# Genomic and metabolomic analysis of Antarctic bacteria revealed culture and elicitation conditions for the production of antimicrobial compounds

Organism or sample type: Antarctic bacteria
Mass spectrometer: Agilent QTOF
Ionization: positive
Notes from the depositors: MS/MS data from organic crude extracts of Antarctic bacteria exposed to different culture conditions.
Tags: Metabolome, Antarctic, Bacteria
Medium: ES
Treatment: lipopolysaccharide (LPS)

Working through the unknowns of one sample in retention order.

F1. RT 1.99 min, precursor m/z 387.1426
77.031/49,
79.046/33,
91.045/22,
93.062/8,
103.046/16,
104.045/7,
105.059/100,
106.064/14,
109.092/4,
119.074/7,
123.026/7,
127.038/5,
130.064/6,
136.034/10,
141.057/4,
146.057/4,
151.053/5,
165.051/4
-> Best ion formula, uncertain: C19H24NaO7+. Another ion of the same compound would help confirm this. Some main peaks are unassigned, so the spectrum may be mixed.

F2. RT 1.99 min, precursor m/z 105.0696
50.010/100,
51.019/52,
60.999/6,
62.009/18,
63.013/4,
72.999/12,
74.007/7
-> Ion formula C8H9+; adduct and structure open. Some main peaks are unassigned, so the spectrum may be mixed.

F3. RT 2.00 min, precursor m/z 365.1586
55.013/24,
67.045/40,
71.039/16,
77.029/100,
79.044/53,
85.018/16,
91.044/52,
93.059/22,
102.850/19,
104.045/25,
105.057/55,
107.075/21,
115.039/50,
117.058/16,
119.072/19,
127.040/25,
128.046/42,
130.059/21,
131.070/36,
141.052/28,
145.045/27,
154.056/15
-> Best ion formula, uncertain: C19H25O7+. A better scan would help confirm this. Some main peaks are unassigned, so the spectrum may be mixed.

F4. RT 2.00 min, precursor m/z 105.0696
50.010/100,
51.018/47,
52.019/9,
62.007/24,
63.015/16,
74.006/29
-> Ion formula C8H9+; adduct and structure open. Some main peaks are unassigned, so the spectrum may be mixed.

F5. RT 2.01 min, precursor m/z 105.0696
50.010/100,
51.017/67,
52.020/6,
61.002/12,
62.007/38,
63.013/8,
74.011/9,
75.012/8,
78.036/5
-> Ion formula C8H9+; adduct and structure open. Some main peaks are unassigned, so the spectrum may be mixed.

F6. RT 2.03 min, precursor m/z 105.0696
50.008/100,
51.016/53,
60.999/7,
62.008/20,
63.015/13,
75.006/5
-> Ion formula C8H9+; adduct and structure open. Some main peaks are unassigned, so the spectrum may be mixed.

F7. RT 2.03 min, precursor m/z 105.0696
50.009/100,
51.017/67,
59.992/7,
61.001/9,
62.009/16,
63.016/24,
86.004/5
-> Ion formula C8H9+; adduct and structure open. Some main peaks are unassigned, so the spectrum may be mixed.

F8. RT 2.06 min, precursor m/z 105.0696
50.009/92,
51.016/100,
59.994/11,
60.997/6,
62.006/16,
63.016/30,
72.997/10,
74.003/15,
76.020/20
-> Ion formula C8H9+; adduct and structure open. Some main peaks are unassigned, so the spectrum may be mixed.

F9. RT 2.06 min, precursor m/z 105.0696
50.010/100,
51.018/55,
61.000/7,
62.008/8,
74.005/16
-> Ion formula C8H9+; adduct and structure open. Some main peaks are unassigned, so the spectrum may be mixed.

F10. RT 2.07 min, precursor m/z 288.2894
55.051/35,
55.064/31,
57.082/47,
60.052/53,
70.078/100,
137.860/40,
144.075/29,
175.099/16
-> Ion formula C17H38NO2+; adduct and structure open. A better scan would help confirm this. Some main peaks are unassigned, so the spectrum may be mixed.

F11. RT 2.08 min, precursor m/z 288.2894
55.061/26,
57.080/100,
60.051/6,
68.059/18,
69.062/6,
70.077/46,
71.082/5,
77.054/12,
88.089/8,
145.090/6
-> Best ion formula, uncertain: C17H38NO2+. A better scan would help confirm this. Some main peaks are unassigned, so the spectrum may be mixed.

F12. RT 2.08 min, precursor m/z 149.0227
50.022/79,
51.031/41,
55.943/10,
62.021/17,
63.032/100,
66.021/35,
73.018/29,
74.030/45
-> Best ion formula, uncertain: C8H5O3+. Some main peaks are unassigned, so the spectrum may be mixed.

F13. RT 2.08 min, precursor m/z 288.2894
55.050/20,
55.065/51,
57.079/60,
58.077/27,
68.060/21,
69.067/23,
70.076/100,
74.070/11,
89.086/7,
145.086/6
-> Best ion formula, uncertain: C17H38NO2+. A better scan would help confirm this. Some main peaks are unassigned, so the spectrum may be mixed.

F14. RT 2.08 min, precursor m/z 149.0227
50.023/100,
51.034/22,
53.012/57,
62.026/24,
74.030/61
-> Best ion formula, uncertain: C8H5O3+. Some main peaks are unassigned, so the spectrum may be mixed.

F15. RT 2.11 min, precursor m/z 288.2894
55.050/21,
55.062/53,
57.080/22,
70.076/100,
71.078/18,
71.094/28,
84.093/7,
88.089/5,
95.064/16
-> Best ion formula, uncertain: C17H38NO2+. A better scan would help confirm this. Some main peaks are unassigned, so the spectrum may be mixed.

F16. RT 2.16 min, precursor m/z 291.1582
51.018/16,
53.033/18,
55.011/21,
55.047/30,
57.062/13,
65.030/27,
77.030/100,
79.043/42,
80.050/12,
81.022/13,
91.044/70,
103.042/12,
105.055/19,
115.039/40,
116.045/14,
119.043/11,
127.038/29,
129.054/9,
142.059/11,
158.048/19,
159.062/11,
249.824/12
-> Best ion formula, uncertain: C17H23O4+. A better scan would help confirm this. Some main peaks are unassigned, so the spectrum may be mixed.

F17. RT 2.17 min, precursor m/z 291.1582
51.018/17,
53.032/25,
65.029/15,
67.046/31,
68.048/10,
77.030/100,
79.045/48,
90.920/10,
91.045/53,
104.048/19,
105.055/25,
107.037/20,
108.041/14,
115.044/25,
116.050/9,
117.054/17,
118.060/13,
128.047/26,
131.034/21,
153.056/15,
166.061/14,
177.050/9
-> Best ion formula, uncertain: C17H23O4+. A better scan would help confirm this. Some main peaks are unassigned, so the spectrum may be mixed.

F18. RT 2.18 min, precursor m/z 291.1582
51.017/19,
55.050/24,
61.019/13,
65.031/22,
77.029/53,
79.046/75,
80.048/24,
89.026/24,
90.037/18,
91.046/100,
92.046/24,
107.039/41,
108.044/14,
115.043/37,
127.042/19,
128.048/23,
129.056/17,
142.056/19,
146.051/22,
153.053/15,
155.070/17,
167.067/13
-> Best ion formula, uncertain: C17H23O4+. A better scan would help confirm this. Some main peaks are unassigned, so the spectrum may be mixed.

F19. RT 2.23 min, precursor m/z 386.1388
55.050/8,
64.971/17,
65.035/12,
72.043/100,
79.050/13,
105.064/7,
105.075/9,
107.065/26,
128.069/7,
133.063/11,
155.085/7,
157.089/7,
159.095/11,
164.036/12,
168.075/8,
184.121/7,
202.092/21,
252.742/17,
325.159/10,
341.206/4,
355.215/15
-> Small ions: 105.064 C3H9N2O2+, 72.043 C3H6NO+.

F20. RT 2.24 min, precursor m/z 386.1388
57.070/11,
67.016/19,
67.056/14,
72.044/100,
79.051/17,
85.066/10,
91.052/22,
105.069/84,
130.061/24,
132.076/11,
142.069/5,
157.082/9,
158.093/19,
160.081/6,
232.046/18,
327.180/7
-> Small ions: 85.066 C5H9O+, 72.044 C3H6NO+, 67.056 C5H7+, 57.070 C4H9+.

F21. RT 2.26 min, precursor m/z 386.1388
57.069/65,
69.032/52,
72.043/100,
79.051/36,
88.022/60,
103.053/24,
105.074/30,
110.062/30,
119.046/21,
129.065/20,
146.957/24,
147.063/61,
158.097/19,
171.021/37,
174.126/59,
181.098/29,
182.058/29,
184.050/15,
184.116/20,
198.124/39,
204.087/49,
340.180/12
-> Small ions: 72.043 C3H6NO+, 57.069 C4H9+.

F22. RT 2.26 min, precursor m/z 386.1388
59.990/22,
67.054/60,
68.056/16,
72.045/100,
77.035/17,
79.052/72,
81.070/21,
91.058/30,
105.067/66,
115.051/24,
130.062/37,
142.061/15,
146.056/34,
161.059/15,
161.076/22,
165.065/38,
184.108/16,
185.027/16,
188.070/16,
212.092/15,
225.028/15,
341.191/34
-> Small ions: 81.070 C6H9+, 72.045 C3H6NO+.
